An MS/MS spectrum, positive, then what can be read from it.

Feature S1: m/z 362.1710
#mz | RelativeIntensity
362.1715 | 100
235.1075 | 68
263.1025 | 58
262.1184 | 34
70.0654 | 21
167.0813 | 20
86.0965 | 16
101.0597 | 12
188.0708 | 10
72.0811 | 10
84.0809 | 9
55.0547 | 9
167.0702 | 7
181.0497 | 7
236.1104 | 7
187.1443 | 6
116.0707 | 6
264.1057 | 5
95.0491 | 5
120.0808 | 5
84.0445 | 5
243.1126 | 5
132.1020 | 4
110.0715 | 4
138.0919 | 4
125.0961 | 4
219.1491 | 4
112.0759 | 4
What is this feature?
Tentative composition C18H24N3O5+. (p = 0.57). Eluted at 2.0 min.
Peak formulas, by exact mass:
55.0547 = C4H7+
70.0654 = C4H8N+
72.0811 = C4H10N+
84.0445 = C4H6NO+
84.0809 = C5H10N+
86.0965 = C5H12N+
95.0491 = C6H7O+
101.0597 = C5H9O2+
110.0715 = C5H8N3+
112.0759 = C6H10NO+
116.0707 = C5H10NO2+
120.0808 = C8H10N+
125.0961 = C8H13O+
132.1020 = C6H14NO2+
138.0919 = C8H12NO+
167.0702 = C9H11O3+ (loss of C9H13N3O2)
167.0813 = C8H11N2O2+ (loss of C10H13NO3)
181.0497 = C9H9O4+ (loss of C9H15N3O)
187.1443 = C9H19N2O2+ (loss of C9H5NO3)
188.0708 = C11H10NO2+ (loss of C7H14N2O3)
219.1491 = C13H19N2O+ (loss of C5H5NO4)
235.1075 = C12H15N2O3+ (loss of C6H9NO2)
243.1126 = C14H15N2O2+ (loss of C4H9NO3)
262.1184 = C13H16N3O3+ (loss of C5H8O2)
263.1025 = C13H15N2O4+ (loss of C5H9NO)
362.1715 = precursor

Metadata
Organism: Homo sapiens
MS platform: Q Exactive
Material: stool
Method: positive mode, Q Exactive
Clinical group: schizophrenia
Dataset: Schizophrenia and aging study
